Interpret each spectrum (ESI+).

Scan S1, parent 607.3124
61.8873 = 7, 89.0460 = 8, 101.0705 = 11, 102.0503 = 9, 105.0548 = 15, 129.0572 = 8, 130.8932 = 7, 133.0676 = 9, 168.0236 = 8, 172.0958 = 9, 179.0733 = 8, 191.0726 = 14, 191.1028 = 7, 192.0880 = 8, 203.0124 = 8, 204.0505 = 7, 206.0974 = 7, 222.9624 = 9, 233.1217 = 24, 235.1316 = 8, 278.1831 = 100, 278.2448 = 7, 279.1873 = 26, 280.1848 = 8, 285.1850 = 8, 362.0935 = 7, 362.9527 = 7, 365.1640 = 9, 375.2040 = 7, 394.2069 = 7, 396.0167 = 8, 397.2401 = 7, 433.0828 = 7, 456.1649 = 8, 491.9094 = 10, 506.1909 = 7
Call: Unassigned. tR 5.0 min.

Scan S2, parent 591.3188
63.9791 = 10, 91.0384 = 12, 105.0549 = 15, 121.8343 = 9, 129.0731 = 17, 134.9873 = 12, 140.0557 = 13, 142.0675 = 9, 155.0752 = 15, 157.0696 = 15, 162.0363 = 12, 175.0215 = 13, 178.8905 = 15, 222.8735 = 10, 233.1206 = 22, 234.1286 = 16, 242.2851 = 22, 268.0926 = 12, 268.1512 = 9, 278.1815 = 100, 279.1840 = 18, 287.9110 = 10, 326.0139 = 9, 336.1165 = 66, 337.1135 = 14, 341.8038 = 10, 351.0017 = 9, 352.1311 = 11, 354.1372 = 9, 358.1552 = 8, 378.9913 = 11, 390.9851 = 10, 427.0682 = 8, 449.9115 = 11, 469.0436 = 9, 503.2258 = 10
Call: Unassigned. tR 6.0 min.

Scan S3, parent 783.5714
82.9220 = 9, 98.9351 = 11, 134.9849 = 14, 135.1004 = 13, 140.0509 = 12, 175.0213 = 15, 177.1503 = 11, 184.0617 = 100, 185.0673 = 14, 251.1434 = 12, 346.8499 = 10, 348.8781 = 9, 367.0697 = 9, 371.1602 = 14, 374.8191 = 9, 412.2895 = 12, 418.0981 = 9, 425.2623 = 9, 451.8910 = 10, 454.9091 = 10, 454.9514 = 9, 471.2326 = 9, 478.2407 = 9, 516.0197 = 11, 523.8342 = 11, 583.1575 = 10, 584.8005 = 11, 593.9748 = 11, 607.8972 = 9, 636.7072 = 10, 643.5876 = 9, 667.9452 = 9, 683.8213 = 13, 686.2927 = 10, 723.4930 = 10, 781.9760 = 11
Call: Best ion formula, uncertain: C44H81NO8P+. What was isolated is the M+1 isotope of that ion. tR 6.7 min.

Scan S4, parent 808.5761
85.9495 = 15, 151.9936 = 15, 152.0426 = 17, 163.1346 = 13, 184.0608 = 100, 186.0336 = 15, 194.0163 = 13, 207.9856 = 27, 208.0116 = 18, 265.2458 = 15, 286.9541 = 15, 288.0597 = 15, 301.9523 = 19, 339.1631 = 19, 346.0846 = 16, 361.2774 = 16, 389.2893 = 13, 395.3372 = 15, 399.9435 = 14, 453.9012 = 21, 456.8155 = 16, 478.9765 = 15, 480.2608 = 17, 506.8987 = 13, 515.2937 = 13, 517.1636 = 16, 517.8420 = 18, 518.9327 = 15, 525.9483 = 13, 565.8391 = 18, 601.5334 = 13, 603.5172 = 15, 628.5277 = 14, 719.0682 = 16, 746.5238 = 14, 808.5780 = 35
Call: Best ion formula, uncertain: C44H84NNaO8P+. This ion alone may not settle the call. tR 7.2 min.

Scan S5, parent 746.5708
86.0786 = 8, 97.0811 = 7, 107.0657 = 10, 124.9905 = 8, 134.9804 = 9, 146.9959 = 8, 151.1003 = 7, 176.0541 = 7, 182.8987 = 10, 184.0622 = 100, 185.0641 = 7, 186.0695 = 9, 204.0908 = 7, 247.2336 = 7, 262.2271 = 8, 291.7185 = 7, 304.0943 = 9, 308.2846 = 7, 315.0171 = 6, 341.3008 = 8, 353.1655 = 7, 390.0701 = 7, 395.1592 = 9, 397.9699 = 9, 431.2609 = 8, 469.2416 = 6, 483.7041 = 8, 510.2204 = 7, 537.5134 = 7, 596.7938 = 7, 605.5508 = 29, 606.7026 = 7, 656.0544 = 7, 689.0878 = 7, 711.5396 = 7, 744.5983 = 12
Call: Best ion formula, uncertain: C41H81NO8P+. tR 7.4 min.

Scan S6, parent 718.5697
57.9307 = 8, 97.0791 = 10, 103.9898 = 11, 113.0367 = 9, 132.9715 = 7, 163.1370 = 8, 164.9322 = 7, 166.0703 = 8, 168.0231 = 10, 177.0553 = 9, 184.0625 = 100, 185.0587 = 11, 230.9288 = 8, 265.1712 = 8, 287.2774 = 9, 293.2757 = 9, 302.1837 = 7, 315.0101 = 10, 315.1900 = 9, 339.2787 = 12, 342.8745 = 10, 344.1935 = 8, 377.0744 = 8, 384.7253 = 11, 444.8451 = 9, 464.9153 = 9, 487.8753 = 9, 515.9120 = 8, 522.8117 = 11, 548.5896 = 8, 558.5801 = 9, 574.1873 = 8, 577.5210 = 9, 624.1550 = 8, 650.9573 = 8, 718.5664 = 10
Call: Best ion formula, uncertain: C40H81NO7P+. This scan alone may not settle the call. Much of the strong signal is not assigned to this ion. tR 7.4 min.

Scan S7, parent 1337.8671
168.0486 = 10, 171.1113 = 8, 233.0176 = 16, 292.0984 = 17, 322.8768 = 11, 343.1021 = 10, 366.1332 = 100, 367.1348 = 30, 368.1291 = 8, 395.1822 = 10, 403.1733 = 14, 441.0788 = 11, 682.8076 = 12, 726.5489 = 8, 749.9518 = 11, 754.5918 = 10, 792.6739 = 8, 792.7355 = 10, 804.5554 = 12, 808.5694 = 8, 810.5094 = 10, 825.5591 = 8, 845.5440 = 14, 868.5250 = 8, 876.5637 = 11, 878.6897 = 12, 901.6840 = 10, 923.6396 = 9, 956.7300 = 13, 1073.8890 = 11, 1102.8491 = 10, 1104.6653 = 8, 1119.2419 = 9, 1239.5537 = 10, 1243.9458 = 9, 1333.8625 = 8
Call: Best ion formula, uncertain: C68H125N2O23+. tR 7.9 min.
Annotated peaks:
  292.0984 C18H14NO3+
  343.1021 C15H19O9+
  366.1332 C21H20NO5+
  368.1291 C24H18NO3+
  395.1822 C19H27N2O7+
  825.5591 C42H81O15+
  845.5440 C41H81O17+
  868.5250 C42H78NO17+
  876.5637 C45H82NO15+
  878.6897 C48H96NO12+
  1104.6653 C56H98NO20+
Candidates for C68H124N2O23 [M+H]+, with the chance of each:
  0.13 Gb4Cer d18:1/24:1, CCCCCCCCC=CCCCCCCCCCCCCCC(=O)NC(COC1OC(CO)C(OC2OC(CO)C(OC3OC(CO)C(O)C(OC4OC(CO)C(O)C(O)C4NC(C)=O)C3O)C(O)C2O)C(O)C1O)C(O)C=CCCCCCCCCCCCCC
  0.06 GA1 d18:1/24:1, CCCCCCCCC=CCCCCCCCCCCCCCC(=O)NC(COC1OC(CO)C(OC2OC(CO)C(OC3OC(CO)C(O)C(OC4OC(CO)C(O)C(O)C4O)C3NC(C)=O)C(O)C2O)C(O)C1O)C(O)C=CCCCCCCCCCCCCC
  0.06 GA1 d20:0/22:2, CCCCCC=CCC=CCCCCCCCCCCCC(=O)NC(COC1OC(CO)C(OC2OC(CO)C(OC3OC(CO)C(O)C(OC4OC(CO)C(O)C(O)C4O)C3NC(C)=O)C(O)C2O)C(O)C1O)C(O)CCCCCCCCCCCCCCCCC
  0.05 iGb4Cer d18:1/24:1, CCCCCCCCC=CCCCCCCCCCCCCCC(=O)NC(COC1OC(CO)C(OC2OC(CO)C(O)C(OC3OC(CO)C(O)C(OC4OC(CO)C(O)C(O)C4NC(C)=O)C3O)C2O)C(O)C1O)C(O)C=CCCCCCCCCCCCCC
  0.04 GA1 d20:1/22:1, CCCCCCCCC=CCCCCCCCCCCCC(=O)NC(COC1OC(CO)C(OC2OC(CO)C(OC3OC(CO)C(O)C(OC4OC(CO)C(O)C(O)C4O)C3NC(C)=O)C(O)C2O)C(O)C1O)C(O)C=CCCCCCCCCCCCCCCC
  0.66 none of these

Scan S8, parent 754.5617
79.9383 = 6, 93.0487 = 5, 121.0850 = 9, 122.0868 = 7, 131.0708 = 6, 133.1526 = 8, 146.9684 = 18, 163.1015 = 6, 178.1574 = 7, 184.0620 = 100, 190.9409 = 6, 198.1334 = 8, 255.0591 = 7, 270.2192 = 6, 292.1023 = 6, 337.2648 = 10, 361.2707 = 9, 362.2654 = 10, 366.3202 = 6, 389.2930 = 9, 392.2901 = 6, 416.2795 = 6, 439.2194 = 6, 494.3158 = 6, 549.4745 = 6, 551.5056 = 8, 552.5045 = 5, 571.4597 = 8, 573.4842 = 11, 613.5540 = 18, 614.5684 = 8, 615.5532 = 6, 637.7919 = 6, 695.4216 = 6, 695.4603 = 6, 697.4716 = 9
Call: Not annotated. tR 8.9 min.

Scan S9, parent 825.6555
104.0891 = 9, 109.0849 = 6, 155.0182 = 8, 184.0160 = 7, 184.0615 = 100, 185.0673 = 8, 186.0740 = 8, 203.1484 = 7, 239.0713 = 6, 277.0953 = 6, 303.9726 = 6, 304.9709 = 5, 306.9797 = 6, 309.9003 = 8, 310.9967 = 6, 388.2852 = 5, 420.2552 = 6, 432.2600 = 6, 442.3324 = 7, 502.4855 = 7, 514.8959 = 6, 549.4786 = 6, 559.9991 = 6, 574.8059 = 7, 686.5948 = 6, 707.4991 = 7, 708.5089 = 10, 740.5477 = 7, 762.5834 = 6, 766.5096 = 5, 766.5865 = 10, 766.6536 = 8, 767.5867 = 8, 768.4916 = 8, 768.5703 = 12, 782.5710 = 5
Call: A weak lead: PC O-40:4, C48H90NO7P, [M+H]+. What was isolated is the M+1 isotope of that ion. tR 9.2 min.

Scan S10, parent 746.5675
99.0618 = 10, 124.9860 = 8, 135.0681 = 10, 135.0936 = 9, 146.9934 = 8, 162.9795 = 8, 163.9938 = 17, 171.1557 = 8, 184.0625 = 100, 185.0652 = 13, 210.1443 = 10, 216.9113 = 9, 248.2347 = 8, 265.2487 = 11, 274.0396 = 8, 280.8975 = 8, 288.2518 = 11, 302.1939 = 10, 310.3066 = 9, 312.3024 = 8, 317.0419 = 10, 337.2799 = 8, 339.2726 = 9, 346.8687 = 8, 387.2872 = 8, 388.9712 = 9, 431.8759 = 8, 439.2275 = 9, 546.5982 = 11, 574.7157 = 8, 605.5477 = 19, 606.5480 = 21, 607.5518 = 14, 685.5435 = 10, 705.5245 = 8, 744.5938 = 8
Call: Best ion formula, uncertain: C41H81NO8P+. tR 10.5 min.

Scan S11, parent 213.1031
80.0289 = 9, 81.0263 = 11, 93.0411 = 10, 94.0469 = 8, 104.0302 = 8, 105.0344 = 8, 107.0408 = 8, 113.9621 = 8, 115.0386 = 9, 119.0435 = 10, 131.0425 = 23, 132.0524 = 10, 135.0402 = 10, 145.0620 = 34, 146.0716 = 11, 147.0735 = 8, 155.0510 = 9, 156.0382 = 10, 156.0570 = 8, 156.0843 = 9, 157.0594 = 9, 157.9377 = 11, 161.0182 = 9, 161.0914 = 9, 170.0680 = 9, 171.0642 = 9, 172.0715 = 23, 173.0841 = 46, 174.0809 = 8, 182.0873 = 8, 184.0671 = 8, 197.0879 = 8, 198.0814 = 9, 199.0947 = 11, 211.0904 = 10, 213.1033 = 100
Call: Unknown. tR 13.2 min.

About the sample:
Instrument: maXis
Method: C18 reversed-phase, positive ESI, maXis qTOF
Run type: pooled QC
Dataset: Cross Sectional CF Sputum Samples
Keywords: cystic fibrosis, sputum
